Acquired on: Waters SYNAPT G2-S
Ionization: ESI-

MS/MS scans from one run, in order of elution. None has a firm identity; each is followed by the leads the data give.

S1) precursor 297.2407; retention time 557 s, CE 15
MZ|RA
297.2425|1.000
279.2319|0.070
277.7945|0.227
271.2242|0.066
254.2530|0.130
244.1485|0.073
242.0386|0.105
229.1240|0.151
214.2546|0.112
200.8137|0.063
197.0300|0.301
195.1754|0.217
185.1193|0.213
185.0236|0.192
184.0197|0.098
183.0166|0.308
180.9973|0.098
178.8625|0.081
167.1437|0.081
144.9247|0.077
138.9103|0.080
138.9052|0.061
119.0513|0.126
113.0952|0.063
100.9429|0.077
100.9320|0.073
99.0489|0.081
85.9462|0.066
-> Ion formula probably C18H33O3-. This scan alone may not settle the call.

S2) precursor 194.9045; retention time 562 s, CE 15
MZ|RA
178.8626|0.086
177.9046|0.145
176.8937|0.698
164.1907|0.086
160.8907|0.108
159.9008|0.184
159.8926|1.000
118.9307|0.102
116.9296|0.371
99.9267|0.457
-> Likely inorganic or metal-containing ion. Confidence 0.80. The spectrum may be mixed.

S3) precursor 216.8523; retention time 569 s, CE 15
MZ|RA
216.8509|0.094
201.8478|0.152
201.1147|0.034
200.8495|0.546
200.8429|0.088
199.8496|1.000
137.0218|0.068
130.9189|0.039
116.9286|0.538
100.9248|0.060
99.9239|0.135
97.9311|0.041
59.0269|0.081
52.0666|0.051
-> Likely inorganic or metal-containing ion. Confidence 0.80.

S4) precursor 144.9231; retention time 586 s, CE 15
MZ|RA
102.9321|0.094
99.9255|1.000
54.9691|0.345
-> Likely metal adduct ion. This scan alone may not settle the call. Confidence 0.75.

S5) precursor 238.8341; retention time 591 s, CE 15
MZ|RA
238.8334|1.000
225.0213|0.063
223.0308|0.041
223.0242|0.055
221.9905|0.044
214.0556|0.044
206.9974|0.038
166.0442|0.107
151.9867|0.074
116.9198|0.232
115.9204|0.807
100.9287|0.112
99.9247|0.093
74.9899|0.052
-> Likely inorganic or metal-containing ion. This scan alone may not settle the call. Confidence 0.78.

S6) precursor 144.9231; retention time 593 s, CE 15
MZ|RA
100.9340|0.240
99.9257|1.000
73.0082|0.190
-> Likely inorganic or metal-containing ion. This scan alone may not settle the call. Confidence 0.78.

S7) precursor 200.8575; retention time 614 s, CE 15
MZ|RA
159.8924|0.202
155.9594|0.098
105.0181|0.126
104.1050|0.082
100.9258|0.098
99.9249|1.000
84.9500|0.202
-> Likely inorganic or metal-containing ion. Confidence 0.80.

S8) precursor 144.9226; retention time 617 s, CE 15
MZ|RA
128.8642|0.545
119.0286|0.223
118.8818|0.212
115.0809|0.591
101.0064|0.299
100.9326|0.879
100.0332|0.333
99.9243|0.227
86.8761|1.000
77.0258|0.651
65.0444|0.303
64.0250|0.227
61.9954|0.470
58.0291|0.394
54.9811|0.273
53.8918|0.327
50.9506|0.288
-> Likely inorganic or metal-containing ion. This scan alone may not settle the call. Confidence 0.78.

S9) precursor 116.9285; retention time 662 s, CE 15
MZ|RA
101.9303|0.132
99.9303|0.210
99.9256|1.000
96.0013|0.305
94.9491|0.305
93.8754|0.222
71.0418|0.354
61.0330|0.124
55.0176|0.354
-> Likely inorganic or metal-containing ion. This scan alone may not settle the call. Confidence 0.76.

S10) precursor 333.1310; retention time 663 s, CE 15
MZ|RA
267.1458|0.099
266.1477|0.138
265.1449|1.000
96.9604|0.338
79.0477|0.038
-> Ion formula probably C16H22NaO6-. This ion alone may not settle the call. Confidence 0.87.
Annotated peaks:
m/z 265.1449 C15H21O4-

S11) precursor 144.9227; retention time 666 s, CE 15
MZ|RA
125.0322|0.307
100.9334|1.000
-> Likely inorganic or metal-containing ion. This scan alone may not settle the call. Confidence 0.78.

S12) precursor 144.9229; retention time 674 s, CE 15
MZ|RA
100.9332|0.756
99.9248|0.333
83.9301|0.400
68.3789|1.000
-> Likely metal adduct ion. This scan alone may not settle the call. Confidence 0.75.

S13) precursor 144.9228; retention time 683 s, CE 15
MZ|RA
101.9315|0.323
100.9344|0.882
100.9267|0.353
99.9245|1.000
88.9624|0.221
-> Likely inorganic or metal-containing ion. This scan alone may not settle the call. Confidence 0.78.

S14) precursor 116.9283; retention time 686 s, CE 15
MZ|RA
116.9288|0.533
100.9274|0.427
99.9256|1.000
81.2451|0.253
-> Likely inorganic or metal-containing ion. This scan alone may not settle the call. Confidence 0.78.

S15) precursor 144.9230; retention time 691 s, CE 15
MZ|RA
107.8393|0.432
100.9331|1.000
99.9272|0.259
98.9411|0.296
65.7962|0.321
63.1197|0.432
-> Likely inorganic or metal-containing ion. This scan alone may not settle the call. Confidence 0.77.

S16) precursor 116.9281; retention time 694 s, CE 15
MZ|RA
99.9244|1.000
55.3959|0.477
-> Likely inorganic or metal-containing ion. This scan alone may not settle the call. Confidence 0.78.

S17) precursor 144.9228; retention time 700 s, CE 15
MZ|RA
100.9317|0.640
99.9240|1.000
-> Likely metal adduct ion. This scan alone may not settle the call. Confidence 0.74.

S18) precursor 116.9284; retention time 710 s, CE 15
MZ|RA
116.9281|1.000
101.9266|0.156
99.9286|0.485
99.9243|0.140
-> Likely inorganic or metal-containing ion. This scan alone may not settle the call. Confidence 0.76.

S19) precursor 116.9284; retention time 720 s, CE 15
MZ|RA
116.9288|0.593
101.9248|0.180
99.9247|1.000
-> Likely inorganic or metal-containing ion. This scan alone may not settle the call. Confidence 0.78.
